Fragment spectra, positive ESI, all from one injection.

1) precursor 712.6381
467.408 999 C29H55O4+
495.434 279 C31H59O4+
Result: Tentative composition C43H86NO6+.

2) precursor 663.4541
495.267 294 C30H40O4P+
551.327 940 C34H48O4P+
607.392 999 C38H56O4P+ (C4H8 lost)
663.454 289 C42H64O4P+ (precursor)
Result: Likely Tris(2,4-di-tert-butylphenyl)phosphate, CC(C)(C)c1ccc(OP(=O)(Oc2ccc(C(C)(C)C)cc2C(C)(C)C)Oc2ccc(C(C)(C)C)cc2C(C)(C)C)c(C(C)(C)C)c1 (C42H63O4P, [M+H]+).
Ranked candidates for C42H63O4P [M+H]+: Tris(2,4-di-tert-butylphenyl)phosphate, CC(C)(C)c1ccc(OP(=O)(Oc2ccc(C(C)(C)C)cc2C(C)(C)C)Oc2ccc(C(C)(C)C)cc2C(C)(C)C)c(C(C)(C)C)c1 0.78; none of these 0.22

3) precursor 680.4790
495.270 55 C30H40O4P+
551.331 188 C34H48O4P+
607.395 633 C38H56O4P+ (C4H11N lost)
663.450 999 C42H64O4P+ (NH3 lost)
Result: Likely Tris(2,4-di-tert-butylphenyl)phosphate, CC(C)(C)c1ccc(OP(=O)(Oc2ccc(C(C)(C)C)cc2C(C)(C)C)Oc2ccc(C(C)(C)C)cc2C(C)(C)C)c(C(C)(C)C)c1 (C42H63O4P, [M+NH4]+).
Ranked candidates for C42H63O4P [M+NH4]+: Tris(2,4-di-tert-butylphenyl)phosphate, CC(C)(C)c1ccc(OP(=O)(Oc2ccc(C(C)(C)C)cc2C(C)(C)C)Oc2ccc(C(C)(C)C)cc2C(C)(C)C)c(C(C)(C)C)c1 0.73; none of these 0.27

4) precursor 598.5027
211.204 43 C14H27O+
237.221 62 C16H29O+
311.255 33
325.240 171
327.249 529 C19H35O4+
353.242 31
353.266 999 C21H37O4+
355.283 129 C21H39O4+
521.450 305 C33H61O4+ (C2H7NO2 lost)
563.492 43
Result: Tentative composition C35H68NO6+.

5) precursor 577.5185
67.054 92 C5H7+
95.085 999 C7H11+
109.098 188
111.116 280 C8H15+
137.133 188 C10H17+
163.148 280 C12H19+
177.161 188
247.239 188 C18H31+
313.309 188 C20H41O2+
559.539 188
Result: Tentative composition C37H69O4+.

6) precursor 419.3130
43.053 87 C3H7+
57.069 479 C4H9+
71.085 999 C5H11+
85.099 476
149.021 619
Result: Tentative composition C24H44NaO4+. Another ion of the same compound would help confirm this.

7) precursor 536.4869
85.101 292 C6H13+
89.060 742
133.086 680
141.165 213 C10H21+
147.065 290 C6H11O4+
177.112 323
239.147 862 C10H23O6+
281.051 999
379.307 265 C20H43O6+
415.033 224
Result: C30H66NO6+; most likely C30H62O6 as [M+NH4]+. No structure assigned.
Ranked candidates for C30H62O6 [M+NH4]+: CCCCCCCCCCOCCOCCOCCOCCOCCOCCCCCCCCCC 0.25; CCCCCCCCCCCCCCCCCCCCOCCOCCOCCOCCOCCO (in silico) 0.10; none of these 0.65

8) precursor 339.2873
55.054 459 C4H7+
57.033 363 C3H5O+
57.070 289 C4H9+
69.069 626 C5H9+
81.070 754 C6H9+
83.084 999 C6H11+
95.086 677 C7H11+
97.103 374
109.102 483 C8H13+
121.103 370 C9H13+
Result: Tentative composition C21H39O3+. Possibly formed in the source.

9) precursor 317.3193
67.053 799 C5H7+
69.072 363
81.070 769 C6H9+
93.071 820 C7H9+
95.085 999 C7H11+
107.084 443 C8H11+
109.102 500 C8H13+
121.101 441 C9H13+
135.117 877 C10H15+
149.132 511 C11H17+
Result: Tentative composition C23H41+.

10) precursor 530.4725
71.085 41 C5H11+
85.099 34
95.085 49 C7H11+
109.098 33
211.203 58
257.209 40 C15H29O3+
285.239 999 C17H33O3+
313.268 33
495.438 357 C31H59O4+ (H2O + NH3 lost)
Result: Tentative composition C31H64NO5+.

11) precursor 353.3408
55.054 347 C4H7+
67.055 299 C5H7+
69.070 713 C5H9+
81.070 766 C6H9+
83.085 723 C6H11+
95.085 999 C7H11+
97.100 498 C7H13+
109.101 691 C8H13+
123.116 270 C9H15+
353.337 234
Result: Probably FA 23:1, C23H44O2, as [M+H]+.

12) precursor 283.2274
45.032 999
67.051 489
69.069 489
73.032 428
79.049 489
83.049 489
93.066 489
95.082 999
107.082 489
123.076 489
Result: Tentative composition C17H31O3+. Some main peaks are unassigned, so the spectrum may be mixed.

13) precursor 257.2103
43.054 370 C3H7+
55.054 133 C4H7+
57.033 380 C3H5O+
57.070 999 C4H9+
67.054 126 C5H7+
69.070 146 C5H9+
71.086 356 C5H11+
81.069 141 C6H9+
89.062 200
95.085 339 C7H11+
Result: Probably MG 12:0, C15H30O4, as [M+H-H2O]+.

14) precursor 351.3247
57.071 98 C4H9+
67.054 221 C5H7+
69.069 200 C5H9+
71.086 112 C5H11+
81.069 803 C6H9+
83.085 355 C6H11+
95.087 999
97.100 126 C7H13+
109.102 553 C8H13+
123.115 129
Result: The ion is C23H43O2+.

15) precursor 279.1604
57.069 102 C4H9+
149.022 999 C8H5O3+
Result: [M+H]+ of C16H22O4; a weak lead is Dibutyl phthalate, CCCCOC(=O)c1ccccc1C(=O)OCCCC or something close to it.
Ranked candidates for C16H22O4 [M+H]+: Dibutyl phthalate, CCCCOC(=O)c1ccccc1C(=O)OCCCC 0.51; Diisobutyl phthalate, CC(C)COC(=O)c1ccccc1C(=O)OCC(C)C 0.15; MEHP, CCCCC(CC)COC(=O)c1ccccc1C(=O)O 0.03; none of these 0.31
